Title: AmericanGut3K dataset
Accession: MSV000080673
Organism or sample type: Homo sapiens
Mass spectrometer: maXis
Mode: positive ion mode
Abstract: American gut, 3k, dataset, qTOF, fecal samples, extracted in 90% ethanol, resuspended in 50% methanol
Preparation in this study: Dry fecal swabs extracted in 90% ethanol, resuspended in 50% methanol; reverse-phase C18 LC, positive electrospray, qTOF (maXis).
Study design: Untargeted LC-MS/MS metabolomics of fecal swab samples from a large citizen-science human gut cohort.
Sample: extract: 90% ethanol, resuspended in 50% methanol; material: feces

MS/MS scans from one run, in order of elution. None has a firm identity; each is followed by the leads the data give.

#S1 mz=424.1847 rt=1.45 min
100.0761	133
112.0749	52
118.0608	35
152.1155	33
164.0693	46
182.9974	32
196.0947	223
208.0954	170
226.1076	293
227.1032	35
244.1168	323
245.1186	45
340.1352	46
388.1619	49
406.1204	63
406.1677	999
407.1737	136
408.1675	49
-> Small ions: 100.0761 C5H10NO+. Ranked ion formulas (unconfirmed): C16H31N3O8P+ (score 0.14, explains 81%). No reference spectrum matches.

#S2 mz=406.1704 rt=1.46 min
83.0511	41
100.0735	59
112.0727	51
136.0767	42
170.0676	37
182.0799	32 <C9H12NO3+>
196.0970	143
208.0957	316 <C11H14NO3+ (loss of C6H14O7)>
219.1369	37 <C14H19O2+ (loss of C3H9NO8)>
226.1061	209 <C11H16NO4+ (loss of C6H12O6)>
227.1017	43
244.1190	94
278.1042	43
292.1341	30
298.1473	30 <C11H24NO8+ (loss of C6H4O2)>
388.0114	37
388.1601	83 <C17H26NO9+ (loss of H2O)>
406.1691	999 <C17H28NO10+ precursor>
-> C17H28NO10+; most likely C17H27NO10 as [M+H]+. No structure assigned.
Candidates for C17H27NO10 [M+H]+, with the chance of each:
  C=C(C)C1=C(NC(C)=O)C(O)C(OC2OC(CO)C(O)C(O)C2O)C(CO)O1 0.15
  none of these 0.85

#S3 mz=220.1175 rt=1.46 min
90.0541	367 <C3H8NO2+ (loss of C6H10O3)>
91.0527	44 <C7H7+ (loss of C2H11NO5)>
95.0856	61 <C7H11+ (loss of C2H7NO5)>
98.0211	87
101.0301	45
103.0741	94 <C5H11O2+ (loss of C4H7NO3)>
116.0202	63
117.0359	56
122.0971	42
149.0652	45
156.0990	51
159.0869	59
160.0401	73
176.1175	40
183.0540	45
184.0989	215
202.1071	446 <C9H16NO4+ (loss of H2O)>
220.1159	999 <C9H18NO5+ precursor>
-> [M+H]+ of C9H17NO5; a weak lead is pantothenic acid, CC(C)(CO)C(O)C(=O)NCCC(=O)O or something close to it.
Candidates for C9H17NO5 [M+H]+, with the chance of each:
  pantothenic acid, CC(C)(CO)C(O)C(=O)NCCC(=O)O 0.33
  none of these 0.67

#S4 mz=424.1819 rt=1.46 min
91.0372	29
97.0239	27
100.0744	61 <C5H10NO+>
101.0782	34
112.0755	106 <C6H10NO+>
179.0808	30
196.0947	118 <C10H14NO3+>
204.0868	29
208.0976	217
209.0966	36
226.1039	126
244.1199	145
245.1182	26
284.0259	26
358.1521	23
388.1624	33
406.1695	999 <C17H28NO10+ (loss of H2O)>
407.1765	90
-> Best ion formula, uncertain: C17H30NO11+. Another ion of the same compound would help confirm this.

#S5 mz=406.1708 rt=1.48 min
85.0259	31
87.0994	23
100.0743	123 <C5H10NO+>
112.0748	29 <C6H10NO+>
146.0586	23 <C9H8NO+>
148.0751	29 <C9H10NO+>
162.0263	26
196.0943	100 <C10H14NO3+>
208.0958	201 <C11H14NO3+ (loss of C6H14O7)>
209.0986	27
226.1053	158 <C11H16NO4+ (loss of C6H12O6)>
228.1207	37 <C11H18NO4+ (loss of C6H10O6)>
244.1180	247 <C11H18NO5+ (loss of C6H10O5)>
269.1267	24
295.0182	24
329.0681	25
388.1563	30 <C17H26NO9+ (loss of H2O)>
406.1711	999 <C17H28NO10+ precursor>
-> Best ion formula, uncertain: C17H28NO10+.

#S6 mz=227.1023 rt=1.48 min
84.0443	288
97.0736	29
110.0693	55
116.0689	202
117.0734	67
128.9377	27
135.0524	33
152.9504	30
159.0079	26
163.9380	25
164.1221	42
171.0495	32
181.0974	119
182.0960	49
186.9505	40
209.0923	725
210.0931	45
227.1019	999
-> The ion is C10H15N2O4+. This scan alone may not settle the call.

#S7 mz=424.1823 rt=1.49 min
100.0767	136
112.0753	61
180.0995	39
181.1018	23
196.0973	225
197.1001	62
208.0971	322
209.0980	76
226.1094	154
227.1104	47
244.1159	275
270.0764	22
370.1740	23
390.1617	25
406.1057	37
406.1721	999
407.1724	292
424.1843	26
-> Best ion formula, uncertain: C17H30NO11+. Another ion of the same compound would help confirm this.

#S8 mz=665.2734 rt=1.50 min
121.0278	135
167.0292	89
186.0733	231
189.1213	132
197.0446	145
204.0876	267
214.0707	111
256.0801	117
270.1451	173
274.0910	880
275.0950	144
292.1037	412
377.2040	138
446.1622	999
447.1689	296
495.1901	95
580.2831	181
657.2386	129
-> Ranked ion formulas (unconfirmed): C28H45N2O16+ (score 0.09, explains 93%). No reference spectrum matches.
